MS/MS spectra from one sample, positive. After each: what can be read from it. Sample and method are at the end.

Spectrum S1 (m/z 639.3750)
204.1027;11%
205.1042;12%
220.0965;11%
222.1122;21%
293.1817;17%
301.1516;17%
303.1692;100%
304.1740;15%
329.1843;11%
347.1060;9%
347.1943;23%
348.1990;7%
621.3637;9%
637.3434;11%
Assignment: Tentative formulas, best first: C35H51N4O7+ (score 0.13, explains 86%). Elutes at 4.4 min.

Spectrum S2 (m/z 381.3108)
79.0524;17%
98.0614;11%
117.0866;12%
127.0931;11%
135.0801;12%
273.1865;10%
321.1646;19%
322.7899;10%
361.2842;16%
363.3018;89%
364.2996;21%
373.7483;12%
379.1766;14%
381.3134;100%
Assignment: Tentative formulas, best first: C22H41N2O3+ (score 0.92, explains 31%). Top candidate: [M+H]+ of C22H40N2O3. If C22H41N2O3+: fragment formulas: 363.3018 C22H39N2O2+, 135.0801 C9H11O+. Elutes at 4.7 min.

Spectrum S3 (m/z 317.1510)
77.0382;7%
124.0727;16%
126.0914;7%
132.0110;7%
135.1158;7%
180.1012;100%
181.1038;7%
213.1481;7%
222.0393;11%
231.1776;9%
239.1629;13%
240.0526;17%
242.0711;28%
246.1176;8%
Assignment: By mass alone: 135.1158 C10H15+, 126.0914 C7H12NO+, 77.0382 C6H5+. Elutes at 4.7 min.

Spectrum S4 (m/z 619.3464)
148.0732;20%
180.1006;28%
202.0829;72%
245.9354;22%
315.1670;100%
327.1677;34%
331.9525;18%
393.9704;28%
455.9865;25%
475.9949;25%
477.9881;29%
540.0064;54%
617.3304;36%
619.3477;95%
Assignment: Tentatively Stercobilinogen, CCC1C(=O)NC(Cc2[nH]c(Cc3[nH]c(CC4NC(=O)C(C)C4CC)c(C)c3CCC(=O)O)c(CCC(=O)O)c2C)C1C (C33H48N4O6, [M+Na]+). Elutes at 4.8 min.

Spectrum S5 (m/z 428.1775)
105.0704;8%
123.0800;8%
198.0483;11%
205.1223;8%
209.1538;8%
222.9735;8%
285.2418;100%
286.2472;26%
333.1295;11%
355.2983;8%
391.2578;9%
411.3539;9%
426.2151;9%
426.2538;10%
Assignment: By mass alone: 105.0704 C8H9+. Elutes at 5.2 min.

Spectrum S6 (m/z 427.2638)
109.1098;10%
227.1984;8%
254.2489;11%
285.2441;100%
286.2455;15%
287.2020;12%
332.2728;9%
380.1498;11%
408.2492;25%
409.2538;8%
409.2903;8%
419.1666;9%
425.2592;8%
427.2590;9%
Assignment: No confident match or formula. Elutes at 5.2 min.

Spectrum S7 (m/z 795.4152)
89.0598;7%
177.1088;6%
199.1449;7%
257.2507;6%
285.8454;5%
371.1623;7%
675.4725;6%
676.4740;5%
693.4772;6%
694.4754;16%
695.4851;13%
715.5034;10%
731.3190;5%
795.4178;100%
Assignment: By mass alone: 89.0598 C4H9O2+. Elutes at 5.7 min.

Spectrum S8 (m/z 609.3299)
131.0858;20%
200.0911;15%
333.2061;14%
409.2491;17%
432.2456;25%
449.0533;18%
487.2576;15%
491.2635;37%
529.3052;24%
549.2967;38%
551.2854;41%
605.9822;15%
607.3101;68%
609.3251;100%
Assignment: By mass alone: 131.0858 C10H11+. Elutes at 5.8 min.

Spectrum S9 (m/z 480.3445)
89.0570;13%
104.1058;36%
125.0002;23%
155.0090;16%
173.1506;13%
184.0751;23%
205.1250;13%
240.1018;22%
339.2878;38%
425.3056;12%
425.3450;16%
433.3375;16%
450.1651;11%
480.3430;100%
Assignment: Tentative composition C24H51NO6P+. Elutes at 6.0 min.

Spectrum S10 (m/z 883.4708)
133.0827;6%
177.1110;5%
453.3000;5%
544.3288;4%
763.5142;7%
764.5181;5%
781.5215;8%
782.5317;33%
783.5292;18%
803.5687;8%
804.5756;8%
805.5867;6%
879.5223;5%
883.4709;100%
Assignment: Unknown. Elutes at 6.0 min.

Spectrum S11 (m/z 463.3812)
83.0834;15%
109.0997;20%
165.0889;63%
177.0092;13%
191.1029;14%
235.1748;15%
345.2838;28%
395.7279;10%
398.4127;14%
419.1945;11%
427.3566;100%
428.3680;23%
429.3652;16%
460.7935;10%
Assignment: Tentative composition C29H51O4+. This scan alone may not settle the call. Some main peaks are unassigned, so the spectrum may be mixed. Elutes at 7.5 min.

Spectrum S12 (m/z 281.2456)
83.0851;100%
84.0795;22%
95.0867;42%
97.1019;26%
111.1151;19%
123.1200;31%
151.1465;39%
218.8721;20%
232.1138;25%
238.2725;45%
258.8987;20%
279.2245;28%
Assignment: By mass alone: 83.0851 C6H11+. Elutes at 8.5 min.

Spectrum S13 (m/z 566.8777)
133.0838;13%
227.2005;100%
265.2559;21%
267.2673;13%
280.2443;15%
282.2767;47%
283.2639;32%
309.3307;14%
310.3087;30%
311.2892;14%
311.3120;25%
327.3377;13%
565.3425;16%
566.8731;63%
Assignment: Not annotated. Elutes at 8.7 min.

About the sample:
Organism: Homo sapiens
Instrument: maXis
Study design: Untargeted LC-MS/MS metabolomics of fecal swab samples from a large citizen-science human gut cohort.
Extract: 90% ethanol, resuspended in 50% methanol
Material: feces
Clinical group: healthy
Study: AmericanGut3K dataset
Accession: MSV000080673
